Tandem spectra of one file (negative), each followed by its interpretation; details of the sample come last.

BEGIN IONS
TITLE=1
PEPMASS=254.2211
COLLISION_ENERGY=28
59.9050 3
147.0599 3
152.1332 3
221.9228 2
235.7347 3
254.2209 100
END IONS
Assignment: Tentative composition C16H29O2-. What was isolated is the M+1 isotope of that ion. RT 8 s.

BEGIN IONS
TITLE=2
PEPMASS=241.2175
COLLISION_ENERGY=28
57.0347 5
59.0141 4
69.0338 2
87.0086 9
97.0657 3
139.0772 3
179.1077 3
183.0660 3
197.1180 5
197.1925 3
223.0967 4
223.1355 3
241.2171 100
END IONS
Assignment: Likely formula C15H30O2 ([M-H]-, ion C15H29O2-). The spectrum may be mixed. RT 8 s.

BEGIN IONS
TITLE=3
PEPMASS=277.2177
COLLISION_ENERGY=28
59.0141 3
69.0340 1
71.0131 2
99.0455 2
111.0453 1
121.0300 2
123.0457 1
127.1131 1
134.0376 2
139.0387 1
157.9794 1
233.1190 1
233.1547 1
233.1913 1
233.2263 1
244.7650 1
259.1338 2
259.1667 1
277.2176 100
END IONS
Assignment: Likely formula C18H30O2 ([M-H]-, ion C18H29O2-). RT 14 s.
Peak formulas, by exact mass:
- 59.0141: C2H3O2-
- 69.0340: C4H5O-
- 71.0131: C3H3O2-
- 99.0455: C5H7O2-
- 111.0453: C6H7O2-
- 121.0300: C7H5O2-
- 123.0457: C7H7O2-
- 127.1131: C8H15O-
- 233.1547: C15H21O2- (loss of C3H8)
- 233.1913: C16H25O- (loss of C2H4O)
- 277.2176: C18H29O2- (precursor)

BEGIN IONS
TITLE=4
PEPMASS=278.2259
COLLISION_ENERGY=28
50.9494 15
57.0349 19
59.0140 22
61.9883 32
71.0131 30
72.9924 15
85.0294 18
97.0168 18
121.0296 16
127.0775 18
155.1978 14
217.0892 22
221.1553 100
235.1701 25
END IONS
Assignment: Fragments with one fitting formula: 59.0140 C2H3O2-, 57.0349 C3H5O-. RT 24 s.

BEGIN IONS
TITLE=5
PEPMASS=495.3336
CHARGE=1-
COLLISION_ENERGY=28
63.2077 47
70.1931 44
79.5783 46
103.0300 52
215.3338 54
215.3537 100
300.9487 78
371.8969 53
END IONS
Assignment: Tentative composition C28H47O7-. This scan alone may not settle the call. Much of the strong signal is not assigned to this ion. RT 25 s.

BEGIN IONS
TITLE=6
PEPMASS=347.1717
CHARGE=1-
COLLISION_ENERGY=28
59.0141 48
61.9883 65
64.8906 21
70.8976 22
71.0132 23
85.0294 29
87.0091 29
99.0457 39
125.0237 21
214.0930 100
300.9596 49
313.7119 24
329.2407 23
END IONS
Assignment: Tentative composition C16H27O8-. This scan alone may not settle the call. Much of the strong signal is not assigned to this ion. The spectrum may be mixed. RT 26 s.

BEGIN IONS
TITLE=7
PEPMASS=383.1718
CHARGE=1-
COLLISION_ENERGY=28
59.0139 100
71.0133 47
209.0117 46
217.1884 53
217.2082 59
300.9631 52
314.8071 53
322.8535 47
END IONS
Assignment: Tentative composition C19H27O8-. Much of the strong signal is not assigned to this ion. The spectrum may be mixed. RT 26 s.

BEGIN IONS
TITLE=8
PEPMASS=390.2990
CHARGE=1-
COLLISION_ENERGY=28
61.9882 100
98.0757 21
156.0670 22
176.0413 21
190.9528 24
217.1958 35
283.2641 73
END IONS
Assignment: Fragments with one fitting formula: 156.0670 C7H10NO3-. Ranked ion formulas (unconfirmed): C19H40N3O5- 0.10. RT 32 s.

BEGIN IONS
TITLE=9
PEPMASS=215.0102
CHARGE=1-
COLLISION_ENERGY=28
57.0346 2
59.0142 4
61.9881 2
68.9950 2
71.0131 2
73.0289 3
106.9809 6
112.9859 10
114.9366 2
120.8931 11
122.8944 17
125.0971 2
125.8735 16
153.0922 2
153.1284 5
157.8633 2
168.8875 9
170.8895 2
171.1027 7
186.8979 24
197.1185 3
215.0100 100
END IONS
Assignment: Fragments with one fitting formula: 59.0142 C2H3O2-, 57.0346 C3H5O-. The spectrum may be mixed. RT 37 s.

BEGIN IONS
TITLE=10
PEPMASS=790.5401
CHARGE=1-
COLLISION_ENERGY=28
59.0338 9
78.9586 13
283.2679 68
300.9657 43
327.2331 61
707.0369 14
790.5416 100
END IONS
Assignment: Tentative composition C45H77NO8P-. This scan alone may not settle the call. RT 37 s.

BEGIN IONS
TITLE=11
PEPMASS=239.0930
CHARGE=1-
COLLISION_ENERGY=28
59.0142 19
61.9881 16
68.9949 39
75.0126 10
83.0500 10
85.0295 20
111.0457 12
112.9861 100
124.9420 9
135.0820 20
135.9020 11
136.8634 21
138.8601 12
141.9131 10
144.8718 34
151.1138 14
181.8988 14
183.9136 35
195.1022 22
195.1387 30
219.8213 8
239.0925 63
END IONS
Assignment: Composition C12H15O5-; not identified further. This scan alone may not settle the call. Much of the strong signal is not assigned to this ion. The spectrum may be mixed. RT 41 s.

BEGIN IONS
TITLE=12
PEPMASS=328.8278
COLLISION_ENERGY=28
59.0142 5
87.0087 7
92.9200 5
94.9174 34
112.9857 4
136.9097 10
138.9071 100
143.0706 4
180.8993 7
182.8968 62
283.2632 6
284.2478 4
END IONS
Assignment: Reads as inorganic or metal-containing ion. RT 41 s.

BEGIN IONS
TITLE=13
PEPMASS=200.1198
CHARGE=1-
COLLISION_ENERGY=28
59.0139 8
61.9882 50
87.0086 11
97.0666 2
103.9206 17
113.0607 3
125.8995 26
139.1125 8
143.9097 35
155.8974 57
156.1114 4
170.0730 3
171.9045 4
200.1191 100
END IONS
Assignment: Unknown. RT 42 s.

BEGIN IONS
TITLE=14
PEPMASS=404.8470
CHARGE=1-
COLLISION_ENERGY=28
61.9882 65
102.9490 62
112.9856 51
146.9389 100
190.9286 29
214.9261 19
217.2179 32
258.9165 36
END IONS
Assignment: Reads as inorganic or metal-containing ion. RT 47 s.

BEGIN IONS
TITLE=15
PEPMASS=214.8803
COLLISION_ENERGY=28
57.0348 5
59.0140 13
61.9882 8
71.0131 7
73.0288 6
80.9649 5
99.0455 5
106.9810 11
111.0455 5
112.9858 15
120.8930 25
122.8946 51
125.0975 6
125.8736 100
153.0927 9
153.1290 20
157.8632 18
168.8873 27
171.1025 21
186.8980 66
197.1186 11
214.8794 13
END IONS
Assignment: Reads as inorganic or metal-containing ion. This scan alone may not settle the call. The spectrum may be mixed. RT 54 s.

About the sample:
Organism: Mus musculus
MS platform: Thermo Q Exactive HF hybrid Orbitrap
Study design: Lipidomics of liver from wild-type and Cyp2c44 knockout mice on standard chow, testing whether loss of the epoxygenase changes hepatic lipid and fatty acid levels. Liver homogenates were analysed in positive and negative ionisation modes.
Material: liver
Medium: standard chow diet
Data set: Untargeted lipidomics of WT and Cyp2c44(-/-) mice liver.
